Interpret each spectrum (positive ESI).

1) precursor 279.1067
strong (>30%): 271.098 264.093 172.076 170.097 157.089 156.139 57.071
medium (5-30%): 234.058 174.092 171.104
Fragments with one fitting formula: 57.071 C4H9+. RT = 28.1 min

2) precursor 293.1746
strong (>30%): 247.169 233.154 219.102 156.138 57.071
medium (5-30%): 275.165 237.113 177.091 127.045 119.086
C17H25O4+; most likely C17H24O4 as [M+H]+. No structure assigned. RT = 28.1 min.
Peak formulas, by exact mass: 275.165 C17H23O3+ (H2O lost); 237.113 C13H17O4+ (C4H8 lost); 219.102 C13H15O3+ (C4H10O lost); 177.091 C11H13O2+; 119.086 C9H11+; 57.071 C4H9+

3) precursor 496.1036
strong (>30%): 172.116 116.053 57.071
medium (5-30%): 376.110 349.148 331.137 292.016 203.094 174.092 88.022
Fragments with one fitting formula: 57.071 C4H9+. RT = 28.1 min

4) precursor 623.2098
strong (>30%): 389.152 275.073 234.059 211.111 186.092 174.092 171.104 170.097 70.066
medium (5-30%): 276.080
Fragments with one fitting formula: 70.066 C4H8N+. RT = 28.1 min

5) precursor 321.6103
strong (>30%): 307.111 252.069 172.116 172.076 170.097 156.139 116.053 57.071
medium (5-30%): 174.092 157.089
Fragments with one fitting formula: 57.071 C4H9+. RT = 28.1 min

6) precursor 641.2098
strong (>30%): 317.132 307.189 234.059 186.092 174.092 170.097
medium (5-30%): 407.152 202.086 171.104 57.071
Fragments with one fitting formula: 57.071 C4H9+. RT = 28.1 min

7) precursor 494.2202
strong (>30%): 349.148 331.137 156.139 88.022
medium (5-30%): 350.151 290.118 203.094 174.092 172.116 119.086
Fragments with one fitting formula: 119.086 C9H11+. RT = 28.1 min

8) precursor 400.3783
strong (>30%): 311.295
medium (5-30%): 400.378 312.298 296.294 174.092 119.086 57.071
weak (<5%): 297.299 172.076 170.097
Ranked ion formulas (unconfirmed): C24H50NO3+, score 0.65. Top candidate: [M+H]+ of C24H49NO3. If C24H50NO3+: fragments: 311.295 C20H39O2+, 119.086 C9H11+, 57.071 C4H9+. RT = 28.1 min

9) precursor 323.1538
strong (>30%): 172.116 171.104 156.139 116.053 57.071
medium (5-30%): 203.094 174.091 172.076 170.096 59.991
Fragments with one fitting formula: 57.071 C4H9+. Ranked ion formulas (unconfirmed): C15H23N4O2S+, score 0.15. RT = 28.1 min

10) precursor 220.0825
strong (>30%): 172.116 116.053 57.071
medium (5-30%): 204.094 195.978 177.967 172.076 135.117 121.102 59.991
Ranked ion formulas (unconfirmed): C9H18NOS2+, score 0.53. Top candidate: [M+H]+ of C9H17NOS2. If C9H18NOS2+: fragment formulas: 172.116 C9H18NS+, 121.102 C9H13+, 116.053 C5H10NS+, 59.991 CH2NS+, 57.071 C4H9+. RT = 28.1 min

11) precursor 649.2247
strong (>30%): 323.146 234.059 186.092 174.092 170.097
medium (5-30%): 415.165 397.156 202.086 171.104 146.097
Fragments with one fitting formula: 146.097 C10H12N+. RT = 28.1 min

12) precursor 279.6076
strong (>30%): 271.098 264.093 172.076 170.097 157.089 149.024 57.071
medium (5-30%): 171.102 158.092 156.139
Fragments with one fitting formula: 57.071 C4H9+. RT = 28.1 min

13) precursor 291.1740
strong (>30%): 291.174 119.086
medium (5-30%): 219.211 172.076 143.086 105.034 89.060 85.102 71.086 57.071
Fragments with one fitting formula: 143.086 C11H11+, 119.086 C9H11+, 89.060 C4H9O2+, 85.102 C6H13+, 71.086 C5H11+, 57.071 C4H9+. Ranked ion formulas (unconfirmed): C13H27N2O3S+, score 0.46; C21H23O+, score 0.30. RT = 28.1 min

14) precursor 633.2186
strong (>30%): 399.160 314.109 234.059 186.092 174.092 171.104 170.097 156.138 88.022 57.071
Fragments with one fitting formula: 57.071 C4H9+. RT = 28.1 min

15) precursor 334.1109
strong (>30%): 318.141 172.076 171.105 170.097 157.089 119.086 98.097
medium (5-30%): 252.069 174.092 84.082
Ranked ion formulas (unconfirmed): C17H20NO4S+, score 0.67. Top candidate: [M+H]+ of C17H19NO4S. If C17H20NO4S+: assigned ions: 252.069 C12H14NO3S+, 172.076 C11H10NO+, 119.086 C9H11+, 98.097 C6H12N+, 84.082 C5H10N+. RT = 28.1 min

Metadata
Source given for the study: environmental samples
Study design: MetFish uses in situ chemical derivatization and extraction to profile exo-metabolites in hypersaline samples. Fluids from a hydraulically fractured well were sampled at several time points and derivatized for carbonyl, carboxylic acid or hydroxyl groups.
Method: amino acid targeted analysis
Material: fracking fluid
Project: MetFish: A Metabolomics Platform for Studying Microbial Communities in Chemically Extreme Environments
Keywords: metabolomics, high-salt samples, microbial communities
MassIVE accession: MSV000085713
